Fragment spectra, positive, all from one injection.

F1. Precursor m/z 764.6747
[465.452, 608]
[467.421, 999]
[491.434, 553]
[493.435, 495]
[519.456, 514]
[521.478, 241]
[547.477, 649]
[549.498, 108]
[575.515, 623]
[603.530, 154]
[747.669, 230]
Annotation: The ion is C47H90NO6+. RT 26.0 min.

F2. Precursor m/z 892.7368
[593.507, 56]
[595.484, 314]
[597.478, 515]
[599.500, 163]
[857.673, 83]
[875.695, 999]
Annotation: Tentative composition C57H98NO6+. This scan alone may not settle the call. RT 26.0 min.

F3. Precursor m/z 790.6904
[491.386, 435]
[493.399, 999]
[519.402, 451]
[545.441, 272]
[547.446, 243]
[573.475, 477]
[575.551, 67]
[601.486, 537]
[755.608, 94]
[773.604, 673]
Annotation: Tentative composition C49H92NO6+. Some main peaks are unassigned, so the spectrum may be mixed. RT 26.0 min.

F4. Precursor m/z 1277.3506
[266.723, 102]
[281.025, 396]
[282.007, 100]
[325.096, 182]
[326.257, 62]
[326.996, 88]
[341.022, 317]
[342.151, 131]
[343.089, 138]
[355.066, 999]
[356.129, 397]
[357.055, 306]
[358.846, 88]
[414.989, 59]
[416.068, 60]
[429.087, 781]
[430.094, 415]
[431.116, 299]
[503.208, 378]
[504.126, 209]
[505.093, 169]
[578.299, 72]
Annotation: Likely siloxane background ion. This scan alone may not settle the call. Confidence 0.93. RT 26.0 min.

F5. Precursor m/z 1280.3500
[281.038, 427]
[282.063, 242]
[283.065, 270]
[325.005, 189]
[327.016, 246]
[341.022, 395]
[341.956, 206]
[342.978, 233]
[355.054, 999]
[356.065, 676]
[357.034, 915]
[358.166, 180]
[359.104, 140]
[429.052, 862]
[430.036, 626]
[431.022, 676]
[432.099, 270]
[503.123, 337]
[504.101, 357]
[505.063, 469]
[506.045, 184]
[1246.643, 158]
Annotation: Likely siloxane background ion. This scan alone may not settle the call. Confidence 0.93. RT 26.0 min.

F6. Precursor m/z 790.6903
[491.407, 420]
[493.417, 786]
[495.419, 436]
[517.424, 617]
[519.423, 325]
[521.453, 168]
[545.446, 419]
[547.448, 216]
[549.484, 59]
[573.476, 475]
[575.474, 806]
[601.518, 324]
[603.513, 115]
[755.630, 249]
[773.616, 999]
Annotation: Tentative composition C49H92NO6+. This scan alone may not settle the call. RT 26.1 min.

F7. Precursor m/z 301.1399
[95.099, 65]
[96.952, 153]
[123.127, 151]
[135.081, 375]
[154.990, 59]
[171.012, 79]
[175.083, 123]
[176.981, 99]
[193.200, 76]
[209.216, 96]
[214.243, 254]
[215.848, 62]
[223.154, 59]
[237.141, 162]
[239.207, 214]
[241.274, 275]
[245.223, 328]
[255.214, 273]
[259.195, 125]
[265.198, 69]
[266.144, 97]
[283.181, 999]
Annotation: Tentative composition C16H22NaO4+. This scan alone may not settle the call. RT 26.2 min.

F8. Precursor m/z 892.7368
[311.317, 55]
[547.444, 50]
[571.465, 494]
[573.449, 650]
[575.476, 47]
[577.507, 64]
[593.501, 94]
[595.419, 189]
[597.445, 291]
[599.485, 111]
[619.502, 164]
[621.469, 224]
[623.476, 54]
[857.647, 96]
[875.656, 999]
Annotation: Tentative composition C57H98NO6+. RT 26.2 min.

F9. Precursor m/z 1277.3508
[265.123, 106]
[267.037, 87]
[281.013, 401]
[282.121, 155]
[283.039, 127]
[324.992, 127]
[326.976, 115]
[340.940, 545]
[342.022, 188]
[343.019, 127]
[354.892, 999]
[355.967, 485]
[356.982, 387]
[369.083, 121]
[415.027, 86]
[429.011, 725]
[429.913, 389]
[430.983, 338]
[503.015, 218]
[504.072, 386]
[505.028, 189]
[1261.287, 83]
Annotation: Likely siloxane background ion. This scan alone may not settle the call. Confidence 0.93. RT 26.2 min.

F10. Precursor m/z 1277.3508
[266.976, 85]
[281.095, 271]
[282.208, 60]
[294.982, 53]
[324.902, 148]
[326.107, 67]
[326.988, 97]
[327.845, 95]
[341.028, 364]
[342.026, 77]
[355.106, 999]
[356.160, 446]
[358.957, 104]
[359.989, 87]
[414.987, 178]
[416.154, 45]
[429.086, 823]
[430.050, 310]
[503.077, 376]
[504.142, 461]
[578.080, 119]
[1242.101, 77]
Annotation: Likely siloxane background ion. This scan alone may not settle the call. Confidence 0.93. RT 26.2 min.

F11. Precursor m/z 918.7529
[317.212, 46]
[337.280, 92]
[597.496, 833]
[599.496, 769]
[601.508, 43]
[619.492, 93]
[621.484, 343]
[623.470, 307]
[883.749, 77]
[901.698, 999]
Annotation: Tentative composition C59H100NO6+. RT 26.2 min.

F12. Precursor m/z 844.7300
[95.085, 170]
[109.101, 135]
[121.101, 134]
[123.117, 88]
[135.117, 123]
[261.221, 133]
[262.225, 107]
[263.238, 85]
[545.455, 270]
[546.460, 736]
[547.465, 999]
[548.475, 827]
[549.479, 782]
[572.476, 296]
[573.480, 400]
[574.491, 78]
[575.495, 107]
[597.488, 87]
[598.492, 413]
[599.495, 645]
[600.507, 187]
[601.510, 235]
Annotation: Tentative composition C53H96NO6+. What was isolated is the M+2 isotope of that ion. RT 26.3 min.

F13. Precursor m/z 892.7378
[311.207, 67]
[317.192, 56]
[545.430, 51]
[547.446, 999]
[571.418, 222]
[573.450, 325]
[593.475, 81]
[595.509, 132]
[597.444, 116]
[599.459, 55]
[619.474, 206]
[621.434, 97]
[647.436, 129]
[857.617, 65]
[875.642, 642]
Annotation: Tentative composition C57H98NO6+. RT 26.3 min.

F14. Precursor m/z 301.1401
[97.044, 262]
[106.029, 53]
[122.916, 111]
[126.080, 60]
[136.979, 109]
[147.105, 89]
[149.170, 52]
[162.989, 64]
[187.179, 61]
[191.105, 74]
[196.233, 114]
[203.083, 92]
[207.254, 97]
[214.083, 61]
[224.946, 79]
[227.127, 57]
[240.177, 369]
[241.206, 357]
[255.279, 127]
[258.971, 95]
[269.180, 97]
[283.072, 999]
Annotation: Tentative composition C16H22NaO4+. This scan alone may not settle the call. RT 26.3 min.

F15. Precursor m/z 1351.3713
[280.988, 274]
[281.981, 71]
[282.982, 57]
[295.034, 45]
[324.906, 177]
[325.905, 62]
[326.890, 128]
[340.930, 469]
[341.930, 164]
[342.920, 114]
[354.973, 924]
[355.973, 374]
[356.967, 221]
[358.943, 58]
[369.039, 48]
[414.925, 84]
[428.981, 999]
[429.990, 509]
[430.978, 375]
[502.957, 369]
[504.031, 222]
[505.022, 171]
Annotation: Likely siloxane background ion. This scan alone may not settle the call. Confidence 0.93. RT 26.3 min.

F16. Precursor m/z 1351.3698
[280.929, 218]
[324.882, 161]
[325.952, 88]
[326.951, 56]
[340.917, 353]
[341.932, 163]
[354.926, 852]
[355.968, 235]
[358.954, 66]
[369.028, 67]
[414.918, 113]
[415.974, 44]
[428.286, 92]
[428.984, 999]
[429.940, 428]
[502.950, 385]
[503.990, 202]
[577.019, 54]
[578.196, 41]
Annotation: Likely siloxane background ion. This scan alone may not settle the call. Confidence 0.93. RT 26.3 min.

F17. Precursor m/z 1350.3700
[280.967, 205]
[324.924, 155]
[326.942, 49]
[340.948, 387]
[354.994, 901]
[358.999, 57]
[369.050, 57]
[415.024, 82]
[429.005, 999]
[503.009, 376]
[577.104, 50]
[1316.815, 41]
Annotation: Likely siloxane background ion. This scan alone may not settle the call. Confidence 0.93. RT 26.3 min.

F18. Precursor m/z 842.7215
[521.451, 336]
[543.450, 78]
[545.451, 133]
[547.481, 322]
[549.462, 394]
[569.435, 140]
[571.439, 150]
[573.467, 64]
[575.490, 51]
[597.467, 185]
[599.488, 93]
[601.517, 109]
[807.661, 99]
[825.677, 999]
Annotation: The ion is C53H96NO6+. RT 26.4 min.

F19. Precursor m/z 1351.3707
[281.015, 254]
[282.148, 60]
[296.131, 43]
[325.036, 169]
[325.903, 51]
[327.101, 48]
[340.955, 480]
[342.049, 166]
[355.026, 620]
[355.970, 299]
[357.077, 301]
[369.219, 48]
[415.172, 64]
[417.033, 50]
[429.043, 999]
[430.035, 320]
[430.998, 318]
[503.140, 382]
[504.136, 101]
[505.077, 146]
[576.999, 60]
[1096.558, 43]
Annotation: Likely siloxane background ion. This scan alone may not settle the call. Confidence 0.93. RT 26.5 min.

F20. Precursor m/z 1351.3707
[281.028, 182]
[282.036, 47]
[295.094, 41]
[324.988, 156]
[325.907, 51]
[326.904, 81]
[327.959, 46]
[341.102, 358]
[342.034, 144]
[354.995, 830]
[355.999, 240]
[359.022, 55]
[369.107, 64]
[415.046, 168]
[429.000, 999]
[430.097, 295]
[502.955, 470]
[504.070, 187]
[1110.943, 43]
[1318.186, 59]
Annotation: Likely siloxane background ion. This scan alone may not settle the call. Confidence 0.93. RT 26.5 min.

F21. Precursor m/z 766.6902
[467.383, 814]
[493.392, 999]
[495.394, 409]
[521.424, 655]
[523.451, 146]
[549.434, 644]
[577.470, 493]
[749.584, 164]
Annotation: The ion is C47H92NO6+. This scan alone may not settle the call. Some main peaks are unassigned, so the spectrum may be mixed. RT 26.5 min.

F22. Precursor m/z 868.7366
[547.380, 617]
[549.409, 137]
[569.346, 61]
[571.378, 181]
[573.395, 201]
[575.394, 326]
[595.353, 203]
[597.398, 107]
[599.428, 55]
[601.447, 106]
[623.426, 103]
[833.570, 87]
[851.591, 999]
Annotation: Tentative composition C55H98NO6+. Some main peaks are unassigned, so the spectrum may be mixed. RT 26.5 min.

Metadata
Instrument: LTQ Velos ETD
Study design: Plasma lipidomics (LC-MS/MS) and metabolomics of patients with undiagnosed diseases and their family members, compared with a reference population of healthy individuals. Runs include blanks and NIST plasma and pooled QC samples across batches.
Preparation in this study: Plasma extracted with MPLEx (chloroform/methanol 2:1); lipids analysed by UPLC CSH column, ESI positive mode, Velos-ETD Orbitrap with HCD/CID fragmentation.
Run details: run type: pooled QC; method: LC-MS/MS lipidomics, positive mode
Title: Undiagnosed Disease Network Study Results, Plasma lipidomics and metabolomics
